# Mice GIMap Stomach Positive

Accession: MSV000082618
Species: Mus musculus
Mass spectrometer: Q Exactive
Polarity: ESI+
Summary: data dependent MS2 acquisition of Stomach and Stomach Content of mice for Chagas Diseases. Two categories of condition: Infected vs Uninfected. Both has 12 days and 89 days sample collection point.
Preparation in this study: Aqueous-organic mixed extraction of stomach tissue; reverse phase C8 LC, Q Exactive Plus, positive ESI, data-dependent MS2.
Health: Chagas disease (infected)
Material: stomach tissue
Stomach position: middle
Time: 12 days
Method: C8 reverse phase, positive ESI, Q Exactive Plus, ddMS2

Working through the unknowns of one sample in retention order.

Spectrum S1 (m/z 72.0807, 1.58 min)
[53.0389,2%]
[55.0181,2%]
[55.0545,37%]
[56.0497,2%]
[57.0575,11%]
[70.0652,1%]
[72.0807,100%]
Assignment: Composition C4H10N+; not identified further.
Assigned peaks: 72.0807: precursor | 56.0497: C3H6N+ (loss of CH4) | 55.0545: C4H7+ (loss of NH3)

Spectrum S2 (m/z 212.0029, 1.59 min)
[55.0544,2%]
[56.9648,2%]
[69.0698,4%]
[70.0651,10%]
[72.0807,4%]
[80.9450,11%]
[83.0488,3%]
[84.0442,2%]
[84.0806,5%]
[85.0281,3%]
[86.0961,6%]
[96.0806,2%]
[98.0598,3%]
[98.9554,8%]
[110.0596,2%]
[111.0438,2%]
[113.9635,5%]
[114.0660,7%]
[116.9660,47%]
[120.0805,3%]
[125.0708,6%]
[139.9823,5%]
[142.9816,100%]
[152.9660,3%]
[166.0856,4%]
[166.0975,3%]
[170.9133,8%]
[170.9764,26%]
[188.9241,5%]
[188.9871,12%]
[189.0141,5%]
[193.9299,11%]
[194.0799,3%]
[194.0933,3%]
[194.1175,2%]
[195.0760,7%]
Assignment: Unknown.

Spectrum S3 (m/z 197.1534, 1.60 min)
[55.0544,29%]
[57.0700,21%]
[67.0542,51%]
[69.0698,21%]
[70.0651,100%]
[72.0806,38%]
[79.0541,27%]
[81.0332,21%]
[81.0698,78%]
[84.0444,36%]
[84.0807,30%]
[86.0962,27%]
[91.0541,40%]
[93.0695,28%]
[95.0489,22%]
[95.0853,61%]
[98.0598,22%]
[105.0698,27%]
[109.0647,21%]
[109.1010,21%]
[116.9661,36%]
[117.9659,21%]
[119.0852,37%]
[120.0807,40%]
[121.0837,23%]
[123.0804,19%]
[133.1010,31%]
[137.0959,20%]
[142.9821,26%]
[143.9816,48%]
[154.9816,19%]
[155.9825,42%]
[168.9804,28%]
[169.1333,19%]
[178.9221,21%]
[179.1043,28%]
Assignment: Fragments with one fitting formula: 169.1333 C9H17N2O+, 137.0959 C9H13O+, 123.0804 C8H11O+, 109.1010 C8H13+, 109.0647 C7H9O+, 95.0853 C7H11+, 95.0489 C6H7O+, 93.0695 C7H9+, 81.0698 C6H9+, 81.0332 C5H5O+, 79.0541 C6H7+, 69.0698 C5H9+, 67.0542 C5H7+, 57.0700 C4H9+, 55.0544 C4H7+.

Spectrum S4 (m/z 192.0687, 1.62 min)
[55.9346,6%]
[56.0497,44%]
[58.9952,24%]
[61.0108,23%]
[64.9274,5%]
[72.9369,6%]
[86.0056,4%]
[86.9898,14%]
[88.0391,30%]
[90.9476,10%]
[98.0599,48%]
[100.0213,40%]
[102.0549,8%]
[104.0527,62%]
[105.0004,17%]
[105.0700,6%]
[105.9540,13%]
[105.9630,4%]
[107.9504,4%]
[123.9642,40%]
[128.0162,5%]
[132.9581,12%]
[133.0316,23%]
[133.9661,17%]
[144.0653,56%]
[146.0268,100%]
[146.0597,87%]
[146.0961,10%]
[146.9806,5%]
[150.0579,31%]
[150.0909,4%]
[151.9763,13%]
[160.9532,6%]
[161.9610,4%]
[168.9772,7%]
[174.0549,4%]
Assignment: Likely N-acetyl-dl-methionine, CSCCC(NC(C)=O)C(=O)O (C7H13NO3S, [M+H]+).
Assigned peaks: 150.0579: C5H12NO2S+ (loss of C2H2O) | 146.0268: C5H8NO2S+ (loss of C2H6O) | 144.0653: C6H10NO3+ (loss of CH4S) | 133.0316: C5H9O2S+ from *C(CCSC)C(=O)O | 128.0162: C5H6NOS+ (loss of C2H8O2) | 105.0004: C3H5O2S+ (loss of C4H9NO) | 104.0527: C4H10NS+ (loss of C3H4O3) | 102.0549: C4H8NO2+ (loss of C3H6OS) | 100.0213: C4H6NS+ (loss of C3H8O3) | 98.0599: C5H8NO+ (loss of C2H6O2S) | 88.0391: C3H6NO2+ | 86.9898: C3H3OS+ | 61.0108: C2H5S+ | 58.9952: C2H3S+ | 56.0497: C3H6N+
Possible structures for C7H13NO3S [M+H]+ (probability): 0.84 N-acetyl-dl-methionine, CSCCC(NC(C)=O)C(=O)O | 0.16 other

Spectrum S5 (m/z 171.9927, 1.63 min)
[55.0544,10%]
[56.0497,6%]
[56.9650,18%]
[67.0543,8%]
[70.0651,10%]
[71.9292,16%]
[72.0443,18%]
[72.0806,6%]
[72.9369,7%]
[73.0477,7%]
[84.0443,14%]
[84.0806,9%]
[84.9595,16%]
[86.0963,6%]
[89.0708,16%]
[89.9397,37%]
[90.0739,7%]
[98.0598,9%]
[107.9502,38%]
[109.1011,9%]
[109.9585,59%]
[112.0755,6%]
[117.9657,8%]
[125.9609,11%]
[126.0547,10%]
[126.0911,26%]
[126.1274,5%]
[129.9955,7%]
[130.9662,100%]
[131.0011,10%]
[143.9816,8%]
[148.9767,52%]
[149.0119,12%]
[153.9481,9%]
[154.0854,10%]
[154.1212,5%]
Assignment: Reads as iron adduct ion (FeC4H8N2O2+). A better scan would help confirm this.

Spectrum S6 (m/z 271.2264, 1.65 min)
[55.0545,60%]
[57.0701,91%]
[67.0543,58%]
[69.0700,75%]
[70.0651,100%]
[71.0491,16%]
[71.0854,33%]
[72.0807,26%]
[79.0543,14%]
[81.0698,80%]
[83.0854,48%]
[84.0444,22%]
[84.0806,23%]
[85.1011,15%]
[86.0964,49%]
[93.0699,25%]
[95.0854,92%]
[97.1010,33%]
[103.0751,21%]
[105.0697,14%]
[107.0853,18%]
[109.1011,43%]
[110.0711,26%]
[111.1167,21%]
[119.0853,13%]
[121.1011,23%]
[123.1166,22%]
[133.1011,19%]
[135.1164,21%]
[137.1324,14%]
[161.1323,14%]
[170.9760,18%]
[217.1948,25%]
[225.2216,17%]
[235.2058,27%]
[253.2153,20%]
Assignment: Precursor loses H2O to 253.2153, 2 H2O to 235.2058, CH2O2 to 225.2216, 3 H2O to 217.1948. Fragments with one fitting formula: 137.1324 C10H17+, 123.1166 C9H15+, 111.1167 C8H15+, 109.1011 C8H13+, 103.0751 C5H11O2+, 97.1010 C7H13+, 95.0854 C7H11+, 85.1011 C6H13+, 83.0854 C6H11+, 81.0698 C6H9+, 71.0854 C5H11+, 71.0491 C4H7O+, 70.0651 C4H8N+, 69.0700 C5H9+, 67.0543 C5H7+, 57.0701 C4H9+, 55.0545 C4H7+. Often a marker: 70.0651 (proline immonium); isomers are possible.

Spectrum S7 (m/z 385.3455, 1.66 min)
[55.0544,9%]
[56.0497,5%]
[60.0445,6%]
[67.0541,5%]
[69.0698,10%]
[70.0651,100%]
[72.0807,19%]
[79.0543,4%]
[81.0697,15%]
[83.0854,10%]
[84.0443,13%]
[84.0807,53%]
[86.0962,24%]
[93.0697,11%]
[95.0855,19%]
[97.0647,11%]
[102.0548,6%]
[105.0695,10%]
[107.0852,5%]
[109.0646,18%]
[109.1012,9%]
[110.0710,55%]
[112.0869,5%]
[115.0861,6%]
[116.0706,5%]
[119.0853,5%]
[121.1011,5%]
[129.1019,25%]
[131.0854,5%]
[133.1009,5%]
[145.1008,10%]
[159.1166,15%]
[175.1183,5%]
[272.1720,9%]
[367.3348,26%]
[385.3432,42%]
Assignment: Precursor loses H2O to 367.3348. Fragments with one fitting formula: 159.1166 C12H15+, 145.1008 C11H13+, 131.0854 C10H11+, 129.1019 C6H13N2O+, 121.1011 C9H13+, 119.0853 C9H11+, 116.0706 C5H10NO2+, 115.0861 C5H11N2O+, 110.0710 C5H8N3+, 109.1012 C8H13+, 109.0646 C7H9O+, 105.0695 C8H9+, 102.0548 C4H8NO2+, 97.0647 C6H9O+, 95.0855 C7H11+, 93.0697 C7H9+, 86.0962 C5H12N+, 84.0807 C5H10N+, 84.0443 C4H6NO+, 83.0854 C6H11+, 81.0697 C6H9+, 72.0807 C4H10N+, 70.0651 C4H8N+, 69.0698 C5H9+, 60.0445 C2H6NO+, 55.0544 C4H7+. Often a marker: 110.0710 (histidine immonium), 86.0962 (leucine or isoleucine immonium), 84.0807 (lysine or pipecolate immonium); isomers are possible.

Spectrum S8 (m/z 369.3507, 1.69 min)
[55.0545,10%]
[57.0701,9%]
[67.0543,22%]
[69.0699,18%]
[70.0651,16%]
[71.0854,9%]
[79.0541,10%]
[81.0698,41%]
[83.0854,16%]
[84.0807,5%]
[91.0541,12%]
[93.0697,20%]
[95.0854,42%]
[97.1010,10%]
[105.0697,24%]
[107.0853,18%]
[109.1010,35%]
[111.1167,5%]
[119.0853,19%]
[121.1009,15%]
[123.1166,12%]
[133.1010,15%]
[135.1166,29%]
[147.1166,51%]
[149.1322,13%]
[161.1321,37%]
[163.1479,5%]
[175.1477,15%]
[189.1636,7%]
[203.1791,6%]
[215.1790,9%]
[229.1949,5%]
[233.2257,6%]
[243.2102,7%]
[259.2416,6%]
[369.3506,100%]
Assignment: Fragments with one fitting formula: 163.1479 C12H19+, 161.1321 C12H17+, 149.1322 C11H17+, 147.1166 C11H15+, 135.1166 C10H15+, 133.1010 C10H13+, 123.1166 C9H15+, 121.1009 C9H13+, 119.0853 C9H11+, 111.1167 C8H15+, 109.1010 C8H13+, 107.0853 C8H11+, 105.0697 C8H9+, 97.1010 C7H13+, 95.0854 C7H11+, 93.0697 C7H9+, 91.0541 C7H7+, 84.0807 C5H10N+, 83.0854 C6H11+, 81.0698 C6H9+, 79.0541 C6H7+, 71.0854 C5H11+, 70.0651 C4H8N+, 69.0699 C5H9+, 67.0543 C5H7+, 57.0701 C4H9+, 55.0545 C4H7+. Often a marker: 91.0541 (benzyl or tropylium), 70.0651 (proline immonium); isomers are possible.

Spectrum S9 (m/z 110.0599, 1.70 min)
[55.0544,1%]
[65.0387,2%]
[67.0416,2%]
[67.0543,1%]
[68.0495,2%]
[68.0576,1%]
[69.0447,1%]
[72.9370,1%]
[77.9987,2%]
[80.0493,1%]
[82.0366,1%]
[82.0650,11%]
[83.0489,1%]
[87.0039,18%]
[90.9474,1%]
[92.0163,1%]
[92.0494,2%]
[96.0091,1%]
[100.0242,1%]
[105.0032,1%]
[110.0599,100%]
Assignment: Best ion formula, uncertain: C6H8NO+.

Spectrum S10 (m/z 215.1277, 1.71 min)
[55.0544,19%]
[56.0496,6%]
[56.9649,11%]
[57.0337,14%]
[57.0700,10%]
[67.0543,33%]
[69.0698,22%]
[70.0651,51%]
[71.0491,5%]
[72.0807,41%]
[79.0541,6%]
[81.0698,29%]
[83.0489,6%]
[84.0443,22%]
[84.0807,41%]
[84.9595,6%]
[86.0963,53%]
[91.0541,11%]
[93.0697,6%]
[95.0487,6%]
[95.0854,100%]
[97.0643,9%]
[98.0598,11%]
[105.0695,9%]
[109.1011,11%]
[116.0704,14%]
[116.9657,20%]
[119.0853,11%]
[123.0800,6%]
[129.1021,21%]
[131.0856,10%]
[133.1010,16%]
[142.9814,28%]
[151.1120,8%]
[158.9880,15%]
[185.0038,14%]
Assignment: Precursor loses C6H10O4 to 69.0698. Fragments with one fitting formula: 151.1120 C10H15O+, 123.0800 C8H11O+, 109.1011 C8H13+, 97.0643 C6H9O+, 95.0854 C7H11+, 95.0487 C6H7O+, 93.0697 C7H9+, 86.0963 C5H12N+, 84.0807 C5H10N+, 83.0489 C5H7O+, 81.0698 C6H9+, 79.0541 C6H7+, 72.0807 C4H10N+, 71.0491 C4H7O+, 70.0651 C4H8N+, 69.0698 C5H9+, 67.0543 C5H7+, 57.0700 C4H9+, 57.0337 C3H5O+, 56.0496 C3H6N+, 55.0544 C4H7+. Often a marker: 86.0963 (leucine or isoleucine immonium), 84.0807 (lysine or pipecolate immonium), 70.0651 (proline immonium); isomers are possible.

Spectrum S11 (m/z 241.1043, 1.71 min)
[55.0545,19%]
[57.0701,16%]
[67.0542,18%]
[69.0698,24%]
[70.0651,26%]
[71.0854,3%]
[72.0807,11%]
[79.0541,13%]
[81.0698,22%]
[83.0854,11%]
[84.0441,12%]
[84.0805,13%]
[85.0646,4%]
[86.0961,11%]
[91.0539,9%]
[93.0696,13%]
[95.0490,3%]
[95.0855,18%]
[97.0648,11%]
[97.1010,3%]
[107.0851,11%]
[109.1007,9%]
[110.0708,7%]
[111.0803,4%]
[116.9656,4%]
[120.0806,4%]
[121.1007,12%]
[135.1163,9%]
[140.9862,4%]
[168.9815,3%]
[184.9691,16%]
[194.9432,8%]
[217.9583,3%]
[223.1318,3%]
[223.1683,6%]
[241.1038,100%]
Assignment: Fragments with one fitting formula: 120.0806 C8H10N+, 111.0803 C7H11O+, 110.0708 C5H8N3+, 109.1007 C8H13+, 97.1010 C7H13+, 97.0648 C6H9O+, 95.0855 C7H11+, 91.0539 C7H7+, 86.0961 C5H12N+, 85.0646 C5H9O+, 84.0805 C5H10N+, 84.0441 C4H6NO+, 83.0854 C6H11+, 81.0698 C6H9+, 79.0541 C6H7+, 72.0807 C4H10N+, 71.0854 C5H11+, 70.0651 C4H8N+, 69.0698 C5H9+, 67.0542 C5H7+, 57.0701 C4H9+, 55.0545 C4H7+. Often a marker: 110.0708 (histidine immonium), 91.0539 (benzyl or tropylium), 86.0961 (leucine or isoleucine immonium); isomers are possible. Candidate ion formulas, none certain: C8H13N6O3+ 0.09.

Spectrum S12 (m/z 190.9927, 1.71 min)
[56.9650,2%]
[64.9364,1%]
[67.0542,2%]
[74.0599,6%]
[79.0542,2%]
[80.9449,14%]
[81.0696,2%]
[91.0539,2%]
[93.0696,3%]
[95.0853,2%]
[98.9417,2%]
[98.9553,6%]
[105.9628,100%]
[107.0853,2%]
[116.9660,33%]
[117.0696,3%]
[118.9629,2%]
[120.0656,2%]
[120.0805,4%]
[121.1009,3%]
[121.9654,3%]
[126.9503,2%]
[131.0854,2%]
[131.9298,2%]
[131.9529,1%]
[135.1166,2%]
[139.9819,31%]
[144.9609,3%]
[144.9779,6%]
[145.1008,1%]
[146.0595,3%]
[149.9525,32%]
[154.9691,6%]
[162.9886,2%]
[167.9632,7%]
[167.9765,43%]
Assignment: Likely inorganic or metal-containing ion.

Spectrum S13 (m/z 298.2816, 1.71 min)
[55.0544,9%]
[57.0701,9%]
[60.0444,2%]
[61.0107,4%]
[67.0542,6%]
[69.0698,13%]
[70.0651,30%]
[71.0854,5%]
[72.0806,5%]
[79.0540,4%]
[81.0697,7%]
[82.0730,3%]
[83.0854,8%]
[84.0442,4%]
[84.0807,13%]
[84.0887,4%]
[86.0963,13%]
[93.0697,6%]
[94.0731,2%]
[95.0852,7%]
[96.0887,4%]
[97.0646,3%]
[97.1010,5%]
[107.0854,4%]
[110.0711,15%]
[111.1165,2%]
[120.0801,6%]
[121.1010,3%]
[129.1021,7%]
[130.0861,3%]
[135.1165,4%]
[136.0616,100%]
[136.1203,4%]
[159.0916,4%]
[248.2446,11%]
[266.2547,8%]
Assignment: Fragments with one fitting formula: 97.1010 C7H13+, 95.0852 C7H11+, 93.0697 C7H9+, 86.0963 C5H12N+, 84.0807 C5H10N+, 83.0854 C6H11+, 81.0697 C6H9+, 72.0806 C4H10N+, 70.0651 C4H8N+, 69.0698 C5H9+, 67.0542 C5H7+, 57.0701 C4H9+, 55.0544 C4H7+. Often a marker: 70.0651 (proline immonium); isomers are possible.

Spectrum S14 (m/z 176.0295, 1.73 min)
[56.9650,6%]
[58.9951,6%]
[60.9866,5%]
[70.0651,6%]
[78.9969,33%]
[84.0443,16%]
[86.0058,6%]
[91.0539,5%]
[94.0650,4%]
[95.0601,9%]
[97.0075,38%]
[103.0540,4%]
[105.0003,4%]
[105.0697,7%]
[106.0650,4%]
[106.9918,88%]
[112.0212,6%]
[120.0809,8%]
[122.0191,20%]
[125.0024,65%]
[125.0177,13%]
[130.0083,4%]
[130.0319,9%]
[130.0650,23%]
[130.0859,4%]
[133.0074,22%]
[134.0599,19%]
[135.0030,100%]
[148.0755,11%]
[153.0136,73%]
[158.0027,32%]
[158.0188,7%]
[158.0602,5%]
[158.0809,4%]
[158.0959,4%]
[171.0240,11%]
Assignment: Unknown.

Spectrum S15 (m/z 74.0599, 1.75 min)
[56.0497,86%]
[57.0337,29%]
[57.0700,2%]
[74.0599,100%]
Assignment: [M+H]+ of C3H7NO; best candidate, uncertain: Aminoacetone, CC(=O)CN.
Assigned peaks: 74.0599: precursor | 57.0337: C3H5O+ (loss of NH3) | 56.0497: C3H6N+ (loss of H2O)
Possible structures for C3H7NO [M+H]+ (probability): 0.52 Aminoacetone, CC(=O)CN | 0.48 other

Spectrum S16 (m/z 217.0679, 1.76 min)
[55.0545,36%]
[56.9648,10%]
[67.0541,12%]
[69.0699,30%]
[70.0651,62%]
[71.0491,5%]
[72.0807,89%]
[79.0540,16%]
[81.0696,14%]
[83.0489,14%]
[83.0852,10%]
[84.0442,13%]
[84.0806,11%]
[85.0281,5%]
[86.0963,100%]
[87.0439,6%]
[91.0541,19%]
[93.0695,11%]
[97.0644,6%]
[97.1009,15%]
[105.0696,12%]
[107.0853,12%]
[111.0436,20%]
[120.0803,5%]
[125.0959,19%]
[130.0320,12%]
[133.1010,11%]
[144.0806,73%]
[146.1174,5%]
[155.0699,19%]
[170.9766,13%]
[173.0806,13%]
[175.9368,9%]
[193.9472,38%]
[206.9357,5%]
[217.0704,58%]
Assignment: Fragments with one fitting formula: 144.0806 C10H10N+, 105.0696 C8H9+, 93.0695 C7H9+, 91.0541 C7H7+, 87.0439 C4H7O2+, 84.0442 C4H6NO+, 79.0540 C6H7+, 70.0651 C4H8N+, 67.0541 C5H7+, 55.0545 C4H7+. Often a marker: 91.0541 (benzyl or tropylium), 70.0651 (proline immonium); isomers are possible.
